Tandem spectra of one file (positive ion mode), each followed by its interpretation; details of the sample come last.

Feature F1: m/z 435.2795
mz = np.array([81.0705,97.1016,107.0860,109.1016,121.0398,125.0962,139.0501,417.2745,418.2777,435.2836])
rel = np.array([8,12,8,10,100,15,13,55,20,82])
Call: Fragments with one fitting formula: 139.0501 C6H7N2O2+, 109.1016 C8H13+, 107.0860 C8H11+, 97.1016 C7H13+, 81.0705 C6H9+. No formula scored well. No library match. Observed at 291 s.

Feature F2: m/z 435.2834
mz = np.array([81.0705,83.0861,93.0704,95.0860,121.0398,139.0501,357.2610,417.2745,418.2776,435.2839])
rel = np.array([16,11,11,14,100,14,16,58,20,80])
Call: Losses from the precursor: H2O to 417.2745. Fragments with one fitting formula: 139.0501 C6H7N2O2+, 95.0860 C7H11+, 93.0704 C7H9+, 83.0861 C6H11+, 81.0705 C6H9+. No formula scored well. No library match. Observed at 297 s.

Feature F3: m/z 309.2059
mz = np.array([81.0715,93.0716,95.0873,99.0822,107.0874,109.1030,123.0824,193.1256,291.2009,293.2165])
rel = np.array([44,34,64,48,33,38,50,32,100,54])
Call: Composition C18H29O4+; not identified further. A better scan would help confirm this. Much of the strong signal is not assigned to this ion. Observed at 302 s.

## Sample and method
Listed for the study as a whole: Homo sapiens, environmental samples
MS platform: Orbitrap (Q-Exactive)
Preparation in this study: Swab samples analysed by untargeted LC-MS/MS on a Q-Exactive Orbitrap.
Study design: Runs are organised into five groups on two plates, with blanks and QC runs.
Sample metadata: material: swab
